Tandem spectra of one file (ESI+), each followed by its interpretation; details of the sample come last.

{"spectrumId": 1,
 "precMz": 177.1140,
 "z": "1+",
 "peak_list": [[55.9350, 6], [56.0501, 3, "C3H6N+ loss of C6H7N3"], [83.0606, 4, "C4H7N2+ loss of C5H6N2"], [88.9687, 5], [95.0606, 5, "C5H7N2+ loss of C4H6N2"], [97.0761, 4, "C5H9N2+ loss of C4H4N2"], [107.0605, 3, "C6H7N2+ loss of C3H6N2"], [107.9506, 4], [109.0763, 6, "C6H9N2+ loss of C3H4N2"], [119.0606, 3, "C7H7N2+ loss of C2H6N2"], [121.0763, 3, "C7H9N2+ loss of C2H4N2"], [122.0715, 6, "C6H8N3+ loss of C3H5N"], [128.9509, 26], [133.0761, 3, "C8H9N2+ loss of CH4N2"], [135.9456, 10], [136.0871, 18, "C7H10N3+ loss of C2H3N"], [137.0950, 6, "C7H11N3+•"], [146.9616, 8], [150.1028, 20, "C8H12N3+ loss of HCN"], [158.9617, 4], [160.0872, 9, "C9H10N3+ loss of NH3"], [177.1138, 100, "C9H13N4+ (precursor)"]]}
ID: Tentative composition C9H13N4+. Retention time: 0.6 min.

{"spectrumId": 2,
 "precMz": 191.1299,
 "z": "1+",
 "peak_list": [[56.0501, 3, "C3H6N+ loss of C7H9N3"], [83.0607, 3, "C4H7N2+ loss of C6H8N2"], [95.0606, 4, "C5H7N2+ loss of C5H8N2"], [97.0761, 4, "C5H9N2+ loss of C5H6N2"], [109.0763, 5, "C6H9N2+ loss of C4H6N2"], [113.9638, 4], [117.9952, 5], [121.0764, 4, "C7H9N2+ loss of C3H6N2"], [122.0714, 5, "C6H8N3+ loss of C4H7N"], [123.0918, 6, "C7H11N2+ loss of C3H4N2"], [136.0871, 6, "C7H10N3+ loss of C3H5N"], [137.0949, 7, "C7H11N3+•"], [145.9903, 5], [147.0918, 3, "C9H11N2+ loss of CH4N2"], [148.0873, 4, "C8H10N3+ loss of C2H5N"], [149.0823, 4, "C7H9N4+ loss of C3H6"], [150.1028, 12, "C8H12N3+ loss of C2H3N"], [151.1107, 5, "C8H13N3+•"], [164.0816, 3], [164.1185, 19, "C9H14N3+ loss of HCN"], [174.1029, 8, "C10H12N3+ loss of NH3"], [191.1295, 100, "C10H15N4+ (precursor)"]]}
ID: Tentative composition C10H15N4+. Retention time: 0.6 min.

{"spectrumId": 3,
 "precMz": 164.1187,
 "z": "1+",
 "peak_list": [[68.0499, 3, "C4H6N+ loss of C5H8N2"], [72.9375, 9], [82.0654, 4, "C5H8N+ loss of C4H6N2"], [83.0607, 3, "C4H7N2+ loss of C5H7N"], [90.9478, 4], [94.0653, 3, "C6H8N+ loss of C3H6N2"], [95.0605, 5, "C5H7N2+ loss of C4H7N"], [96.0810, 6, "C6H10N+ loss of C3H4N2"], [109.0763, 8, "C6H9N2+ loss of C3H5N"], [110.0841, 11], [113.9639, 40], [119.0606, 3, "C7H7N2+ loss of C2H7N"], [121.0763, 3, "C7H9N2+ loss of C2H5N"], [122.0715, 11, "C6H8N3+ loss of C3H6"], [123.0918, 9, "C7H11N2+ loss of C2H3N"], [124.0997, 7], [131.9744, 6], [136.0871, 3, "C7H10N3+ loss of C2H4"], [137.0712, 4], [137.1075, 16, "C8H13N2+ loss of HCN"], [147.0918, 9, "C9H11N2+ loss of NH3"], [164.1184, 100, "C9H14N3+ (precursor)"]]}
ID: Composition C9H14N3+; not identified further. Retention time: 0.7 min.
Chance of each structure for C9H13N3 [M+H]+: 3-[2-cyanoethyl(prop-2-enyl)amino]propanenitrile, C=CCN(CCC#N)CCC#N 0.28; 3-[2-cyanoethyl(cyclopropyl)amino]propanenitrile, N#CCCN(CCC#N)C1CC1 0.14; other 0.58

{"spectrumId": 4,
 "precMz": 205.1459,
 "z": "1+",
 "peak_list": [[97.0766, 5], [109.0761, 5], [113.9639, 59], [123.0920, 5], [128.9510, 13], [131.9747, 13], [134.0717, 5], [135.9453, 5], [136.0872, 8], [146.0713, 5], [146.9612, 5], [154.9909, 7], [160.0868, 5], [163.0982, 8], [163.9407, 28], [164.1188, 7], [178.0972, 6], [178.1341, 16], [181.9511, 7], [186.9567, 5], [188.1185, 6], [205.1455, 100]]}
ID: Tentative composition C11H17N4+. Another ion of the same compound would help confirm this. Retention time: 0.7 min.

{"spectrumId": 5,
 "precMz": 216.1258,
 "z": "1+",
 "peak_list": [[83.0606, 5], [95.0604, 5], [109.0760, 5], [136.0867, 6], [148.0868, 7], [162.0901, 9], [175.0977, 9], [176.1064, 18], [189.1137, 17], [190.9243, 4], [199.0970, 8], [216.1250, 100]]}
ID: Losses from the precursor: HCN to 189.1137. Formula: undetermined. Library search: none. Retention time: 0.7 min.

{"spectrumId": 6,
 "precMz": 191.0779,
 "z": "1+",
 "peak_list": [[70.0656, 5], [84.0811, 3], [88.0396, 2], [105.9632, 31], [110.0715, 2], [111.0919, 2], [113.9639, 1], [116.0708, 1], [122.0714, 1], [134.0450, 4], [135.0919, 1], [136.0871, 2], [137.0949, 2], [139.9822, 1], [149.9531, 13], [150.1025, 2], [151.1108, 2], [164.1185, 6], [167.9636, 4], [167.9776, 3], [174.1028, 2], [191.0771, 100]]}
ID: Formula: undetermined. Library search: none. Retention time: 0.7 min.

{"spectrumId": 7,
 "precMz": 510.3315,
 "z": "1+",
 "peak_list": [[70.0656, 36, "C4H8N+"], [72.0812, 12, "C4H10N+"], [86.0967, 3], [110.0717, 2], [116.0708, 13, "C5H10NO2+"], [129.1025, 1], [169.1340, 2], [171.1495, 13, "C9H19N2O+"], [197.1288, 3], [199.1442, 14, "C10H19N2O2+"], [213.1238, 100, "C10H17N2O3+"], [298.2131, 2], [312.1917, 4]]}
ID: Likely CC(C)C(N)C(=O)NC(C(=O)NC(C(=O)N1CCCC1C(=O)N1CCCC1C(=O)O)C(C)C)C(C)C or a close isomer (C25H43N5O6, [M+H]+). Retention time: 0.8 min.
Chance of each structure for C25H43N5O6 [M+H]+: CC(C)C(N)C(=O)NC(C(=O)NC(C(=O)N1CCCC1C(=O)N1CCCC1C(=O)O)C(C)C)C(C)C 0.79; other 0.21

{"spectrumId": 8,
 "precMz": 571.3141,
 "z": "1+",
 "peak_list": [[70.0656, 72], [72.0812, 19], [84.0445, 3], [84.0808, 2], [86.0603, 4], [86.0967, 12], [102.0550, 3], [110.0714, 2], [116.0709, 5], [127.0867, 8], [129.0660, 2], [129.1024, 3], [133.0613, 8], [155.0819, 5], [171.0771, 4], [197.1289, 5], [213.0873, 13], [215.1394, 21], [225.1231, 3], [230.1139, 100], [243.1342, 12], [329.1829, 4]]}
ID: Candidate ion formulas, none certain: C30H43N4O7+ (100% of fragment height). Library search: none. Retention time: 0.8 min.

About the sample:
Organism: Bacteroides ovatus
Acquired on: Q Exactive
Study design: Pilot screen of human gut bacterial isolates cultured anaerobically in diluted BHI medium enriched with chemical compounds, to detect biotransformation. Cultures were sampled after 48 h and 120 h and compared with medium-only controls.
Time: 48 h
Extract: methanol-water (1:1)
Setting: anaerobic culture
Medium: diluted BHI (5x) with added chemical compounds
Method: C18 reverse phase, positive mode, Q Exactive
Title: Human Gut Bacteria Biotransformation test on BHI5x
